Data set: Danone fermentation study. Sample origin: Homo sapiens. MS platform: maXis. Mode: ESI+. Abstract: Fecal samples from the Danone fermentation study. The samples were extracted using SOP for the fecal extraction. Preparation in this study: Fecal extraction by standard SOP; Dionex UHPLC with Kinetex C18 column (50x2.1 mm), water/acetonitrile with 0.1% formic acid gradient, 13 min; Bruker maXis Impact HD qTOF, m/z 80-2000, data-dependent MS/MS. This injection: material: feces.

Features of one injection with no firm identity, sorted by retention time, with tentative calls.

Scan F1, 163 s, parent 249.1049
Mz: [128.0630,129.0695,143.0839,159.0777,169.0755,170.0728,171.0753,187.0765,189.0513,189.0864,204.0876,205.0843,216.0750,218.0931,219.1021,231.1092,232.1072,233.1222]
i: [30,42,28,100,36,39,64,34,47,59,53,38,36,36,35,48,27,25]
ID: Small ions: 129.0695 C10H9+.

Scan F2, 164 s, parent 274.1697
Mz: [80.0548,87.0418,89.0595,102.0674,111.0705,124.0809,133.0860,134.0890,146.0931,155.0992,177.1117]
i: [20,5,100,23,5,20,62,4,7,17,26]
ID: No annotation.

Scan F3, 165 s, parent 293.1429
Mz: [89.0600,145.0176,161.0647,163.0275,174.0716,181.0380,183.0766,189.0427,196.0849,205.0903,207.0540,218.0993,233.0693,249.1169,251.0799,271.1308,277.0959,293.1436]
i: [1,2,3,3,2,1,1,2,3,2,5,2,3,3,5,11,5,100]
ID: Likely calcium adduct ion: CaC15H25O3+. (p = 0.55)

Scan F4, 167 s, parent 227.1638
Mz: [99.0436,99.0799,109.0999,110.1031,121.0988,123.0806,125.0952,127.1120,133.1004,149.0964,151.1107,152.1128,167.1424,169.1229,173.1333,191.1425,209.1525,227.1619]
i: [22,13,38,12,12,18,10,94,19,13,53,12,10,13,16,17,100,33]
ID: Likely formula C13H22O3 ([M+H]+, ion C13H23O3+). (p = 0.88).
Fragment ions: 99.0436: C5H7O2+; 99.0799: C6H11O+; 123.0806: C8H11O+; 125.0952: C8H13O+; 127.1120: C8H15O+; 133.1004: C10H13+; 149.0964: C10H13O+; 151.1107: C10H15O+; 167.1424: C11H19O+; 169.1229: C10H17O2+; 191.1425: C13H19O+; 209.1525: C13H21O2+; 227.1619: C13H23O3+ (precursor)
Chance of each structure for C13H22O3 [M+H]+: 6,6-dimethyl-2,5,10-undecanetrione, CC(=O)CCCC(C)(C)C(=O)CCC(C)=O 19%; none of these 81%

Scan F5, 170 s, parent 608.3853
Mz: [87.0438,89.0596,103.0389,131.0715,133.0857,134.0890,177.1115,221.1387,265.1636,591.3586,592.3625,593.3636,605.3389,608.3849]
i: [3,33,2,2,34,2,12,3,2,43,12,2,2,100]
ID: Likely HO-PEG13-OH, OCCOCCOCCOCCOCCOCCOCCOCCOCCOCCOCCOCCOCCO (C26H54O14, [M+NH4]+). (p = 0.86).
Fragment ions: 87.0438: C4H7O2+; 89.0596: C4H9O2+ (piece *CCOCCO); 103.0389: C4H7O3+; 133.0857: C6H13O3+ (piece *CCOCCOCCO); 177.1115: C8H17O4+ (piece *CCOCCOCCOCCO); 221.1387: C10H21O5+ (piece *CCOCCOCCOCCOCCO); 265.1636: C12H25O6+ (piece *CCOCCOCCOCCOCCOCCO); 591.3586: C26H55O14+; 608.3849: C26H58NO14+ (precursor)
Chance of each structure for C26H54O14 [M+NH4]+: HO-PEG13-OH, OCCOCCOCCOCCOCCOCCOCCOCCOCCOCCOCCOCCOCCO 86%; none of these 14%

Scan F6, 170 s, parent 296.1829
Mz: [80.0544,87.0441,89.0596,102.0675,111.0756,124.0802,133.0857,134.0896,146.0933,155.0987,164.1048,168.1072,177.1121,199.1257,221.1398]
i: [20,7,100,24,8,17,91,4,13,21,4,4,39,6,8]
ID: Small ions: 133.0857 C6H13O3+, 89.0596 C4H9O2+, 87.0441 C4H7O2+. Often a marker: 133.0857 (polyethylene glycol unit), 89.0596 (polyethylene glycol unit); isomers are possible.

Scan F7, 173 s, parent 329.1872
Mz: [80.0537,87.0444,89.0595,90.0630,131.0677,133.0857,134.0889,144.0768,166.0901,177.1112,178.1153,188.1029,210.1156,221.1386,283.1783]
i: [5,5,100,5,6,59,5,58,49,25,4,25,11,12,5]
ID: Small ions: 133.0857 C6H13O3+, 89.0595 C4H9O2+. Often a marker: 133.0857 (polyethylene glycol unit), 89.0595 (polyethylene glycol unit); isomers are possible.

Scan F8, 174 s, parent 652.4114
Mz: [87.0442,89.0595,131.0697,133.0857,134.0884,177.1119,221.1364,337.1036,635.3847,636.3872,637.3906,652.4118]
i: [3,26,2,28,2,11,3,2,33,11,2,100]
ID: Likely HO-PEG14-OH, OCCOCCOCCOCCOCCOCCOCCOCCOCCOCCOCCOCCOCCOCCO (C28H58O15, [M+NH4]+). (p = 0.86).
Fragment ions: 87.0442: C4H7O2+; 89.0595: C4H9O2+ (piece *CCOCCO); 131.0697: C6H11O3+; 133.0857: C6H13O3+ (piece *CCOCCOCCO); 177.1119: C8H17O4+ (piece *CCOCCOCCOCCO); 635.3847: C28H59O15+; 652.4118: C28H62NO15+ (precursor)
Chance of each structure for C28H58O15 [M+NH4]+: HO-PEG14-OH, OCCOCCOCCOCCOCCOCCOCCOCCOCCOCCOCCOCCOCCOCCO 86%; none of these 14%

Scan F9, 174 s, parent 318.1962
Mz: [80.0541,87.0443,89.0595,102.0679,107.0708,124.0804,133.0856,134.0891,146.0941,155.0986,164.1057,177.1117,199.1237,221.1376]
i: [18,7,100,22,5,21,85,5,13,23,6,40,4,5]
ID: Small ions: 89.0595 C4H9O2+, 87.0443 C4H7O2+. Often a marker: 89.0595 (polyethylene glycol unit); isomers are possible.

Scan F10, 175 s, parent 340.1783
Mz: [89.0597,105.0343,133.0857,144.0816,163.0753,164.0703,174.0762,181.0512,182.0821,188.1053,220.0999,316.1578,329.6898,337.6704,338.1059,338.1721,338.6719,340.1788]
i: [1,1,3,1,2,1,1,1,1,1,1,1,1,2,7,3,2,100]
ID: Small ions: 133.0857 C6H13O3+, 89.0597 C4H9O2+. Often a marker: 133.0857 (polyethylene glycol unit), 89.0597 (polyethylene glycol unit); isomers are possible.

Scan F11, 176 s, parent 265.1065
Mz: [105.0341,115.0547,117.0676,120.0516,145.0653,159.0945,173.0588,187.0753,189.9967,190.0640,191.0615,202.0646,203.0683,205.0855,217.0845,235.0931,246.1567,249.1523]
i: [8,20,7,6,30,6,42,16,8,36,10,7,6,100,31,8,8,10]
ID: The ion is C14H17O5+. This scan alone may not settle the call. (p = 0.94).
Fragment ions: 105.0341: C7H5O+; 115.0547: C9H7+; 145.0653: C10H9O+; 173.0588: C11H9O2+; 187.0753: C12H11O2+; 205.0855: C12H13O3+; 217.0845: C13H13O3+

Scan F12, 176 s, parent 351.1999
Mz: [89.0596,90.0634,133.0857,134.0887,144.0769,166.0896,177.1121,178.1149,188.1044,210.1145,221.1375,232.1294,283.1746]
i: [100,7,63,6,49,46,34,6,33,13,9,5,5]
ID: Small ions: 133.0857 C6H13O3+, 89.0596 C4H9O2+. Often a marker: 133.0857 (polyethylene glycol unit), 89.0596 (polyethylene glycol unit); isomers are possible.

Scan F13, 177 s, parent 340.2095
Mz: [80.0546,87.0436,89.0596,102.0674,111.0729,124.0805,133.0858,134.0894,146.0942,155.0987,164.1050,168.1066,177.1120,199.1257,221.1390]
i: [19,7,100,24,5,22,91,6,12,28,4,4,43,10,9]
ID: Small ions: 133.0858 C6H13O3+, 89.0596 C4H9O2+, 87.0436 C4H7O2+. Often a marker: 133.0858 (polyethylene glycol unit), 89.0596 (polyethylene glycol unit); isomers are possible.

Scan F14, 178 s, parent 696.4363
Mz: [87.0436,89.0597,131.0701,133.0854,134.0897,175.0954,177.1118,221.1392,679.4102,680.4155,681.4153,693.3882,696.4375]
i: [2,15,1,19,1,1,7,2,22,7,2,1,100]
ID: Likely HO-PEG15-OH, OCCOCCOCCOCCOCCOCCOCCOCCOCCOCCOCCOCCOCCOCCOCCO (C30H62O16, [M+NH4]+). (p = 0.76).
Fragment ions: 87.0436: C4H7O2+; 89.0597: C4H9O2+ (piece *CCOCCO); 131.0701: C6H11O3+; 133.0854: C6H13O3+ (piece *CCOCCOCCO); 175.0954: C8H15O4+; 177.1118: C8H17O4+ (piece *CCOCCOCCOCCO); 679.4102: C30H63O16+; 696.4375: C30H66NO16+ (precursor)
Chance of each structure for C30H62O16 [M+NH4]+: HO-PEG15-OH, OCCOCCOCCOCCOCCOCCOCCOCCOCCOCCOCCOCCOCCOCCOCCO 76%; none of these 24%

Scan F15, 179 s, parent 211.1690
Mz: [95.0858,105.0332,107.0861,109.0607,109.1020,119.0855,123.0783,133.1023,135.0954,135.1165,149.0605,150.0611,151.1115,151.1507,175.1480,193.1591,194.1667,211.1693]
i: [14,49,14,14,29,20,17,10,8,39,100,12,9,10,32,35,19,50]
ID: Likely formula C13H22O2 ([M+H]+, ion C13H23O2+).

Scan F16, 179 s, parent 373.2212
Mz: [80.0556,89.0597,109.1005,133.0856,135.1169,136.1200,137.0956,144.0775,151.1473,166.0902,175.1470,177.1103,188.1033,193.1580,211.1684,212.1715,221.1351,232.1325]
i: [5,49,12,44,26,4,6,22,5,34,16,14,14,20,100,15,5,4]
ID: Likely formula C19H32O7 ([M+H]+, ion C19H33O7+). (p = 0.72).
Fragment ions: 89.0597: C4H9O2+; 109.1005: C8H13+; 133.0856: C6H13O3+; 135.1169: C10H15+; 137.0956: C9H13O+; 151.1473: C11H19+; 175.1470: C13H19+; 193.1580: C13H21O+; 211.1684: C13H23O2+

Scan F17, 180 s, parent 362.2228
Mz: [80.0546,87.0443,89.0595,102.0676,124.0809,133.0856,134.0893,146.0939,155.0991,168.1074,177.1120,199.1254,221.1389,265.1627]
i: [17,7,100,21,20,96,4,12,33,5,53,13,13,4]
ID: Small ions: 133.0856 C6H13O3+, 89.0595 C4H9O2+, 87.0443 C4H7O2+. Often a marker: 133.0856 (polyethylene glycol unit), 89.0595 (polyethylene glycol unit); isomers are possible.

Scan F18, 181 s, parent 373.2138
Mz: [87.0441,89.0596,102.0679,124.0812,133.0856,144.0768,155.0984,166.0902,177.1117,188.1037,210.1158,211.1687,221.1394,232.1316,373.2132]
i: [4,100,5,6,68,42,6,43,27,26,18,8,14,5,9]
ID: Likely magnesium adduct ion: MgC11H33N4O8+. (p = 0.58)

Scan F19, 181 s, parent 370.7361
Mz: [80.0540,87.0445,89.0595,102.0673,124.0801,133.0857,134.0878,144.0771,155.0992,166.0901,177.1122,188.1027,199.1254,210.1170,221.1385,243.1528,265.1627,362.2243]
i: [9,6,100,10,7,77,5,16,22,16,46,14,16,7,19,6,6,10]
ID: Small ions: 133.0857 C6H13O3+, 89.0595 C4H9O2+. Often a marker: 133.0857 (polyethylene glycol unit), 89.0595 (polyethylene glycol unit); isomers are possible.

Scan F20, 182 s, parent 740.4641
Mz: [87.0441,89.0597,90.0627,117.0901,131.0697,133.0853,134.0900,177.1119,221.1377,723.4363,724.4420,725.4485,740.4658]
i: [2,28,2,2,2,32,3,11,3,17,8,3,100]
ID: [M+NH4]+ of C32H66O17; best candidate, uncertain: HO-PEG16-OH, OCCOCCOCCOCCOCCOCCOCCOCCOCCOCCOCCOCCOCCOCCOCCOCCO. (p = 0.68).
Fragment ions: 87.0441: C4H7O2+; 89.0597: C4H9O2+; 117.0901: C6H13O2+; 131.0697: C6H11O3+; 133.0853: C6H13O3+; 177.1119: C8H17O4+; 221.1377: C10H21O5+; 723.4363: C32H67O17+; 740.4658: C32H70NO17+ (precursor)
Chance of each structure for C32H66O17 [M+NH4]+: HO-PEG16-OH, OCCOCCOCCOCCOCCOCCOCCOCCOCCOCCOCCOCCOCCOCCOCCOCCO 68%; none of these 32%

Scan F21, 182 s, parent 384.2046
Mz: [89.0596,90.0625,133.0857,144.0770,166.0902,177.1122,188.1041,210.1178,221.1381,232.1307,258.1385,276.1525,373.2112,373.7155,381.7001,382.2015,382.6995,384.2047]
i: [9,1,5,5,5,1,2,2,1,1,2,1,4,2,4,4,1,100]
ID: Small ions: 133.0857 C6H13O3+, 89.0596 C4H9O2+. Often a marker: 133.0857 (polyethylene glycol unit), 89.0596 (polyethylene glycol unit); isomers are possible.

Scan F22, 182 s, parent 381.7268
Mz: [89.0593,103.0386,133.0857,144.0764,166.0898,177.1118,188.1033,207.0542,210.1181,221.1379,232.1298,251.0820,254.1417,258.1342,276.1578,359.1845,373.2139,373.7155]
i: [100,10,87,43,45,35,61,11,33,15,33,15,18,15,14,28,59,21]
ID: Small ions: 144.0764 C5H10N3O2+, 133.0857 C6H13O3+, 103.0386 C4H7O3+, 89.0593 C4H9O2+. Often a marker: 133.0857 (polyethylene glycol unit), 89.0593 (polyethylene glycol unit); isomers are possible.

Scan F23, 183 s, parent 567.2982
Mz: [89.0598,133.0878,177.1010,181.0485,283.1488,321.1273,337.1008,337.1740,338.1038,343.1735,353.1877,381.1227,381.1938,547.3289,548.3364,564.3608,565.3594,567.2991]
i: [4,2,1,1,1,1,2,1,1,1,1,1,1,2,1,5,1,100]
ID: Small ions: 89.0598 C4H9O2+. Often a marker: 89.0598 (polyethylene glycol unit); isomers are possible.

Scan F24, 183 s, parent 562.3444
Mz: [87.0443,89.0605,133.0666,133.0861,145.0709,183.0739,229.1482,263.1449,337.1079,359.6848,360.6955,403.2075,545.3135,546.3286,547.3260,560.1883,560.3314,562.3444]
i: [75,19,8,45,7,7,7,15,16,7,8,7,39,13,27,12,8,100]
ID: Small ions: 133.0861 C6H13O3+, 87.0443 C4H7O2+. Often a marker: 133.0861 (polyethylene glycol unit); isomers are possible.

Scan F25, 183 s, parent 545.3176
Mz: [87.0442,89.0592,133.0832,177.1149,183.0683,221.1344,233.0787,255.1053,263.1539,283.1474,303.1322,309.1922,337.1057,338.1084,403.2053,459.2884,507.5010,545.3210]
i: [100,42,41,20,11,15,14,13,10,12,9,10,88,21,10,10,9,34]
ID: Small ions: 89.0592 C4H9O2+, 87.0442 C4H7O2+. Often a marker: 89.0592 (polyethylene glycol unit); isomers are possible.
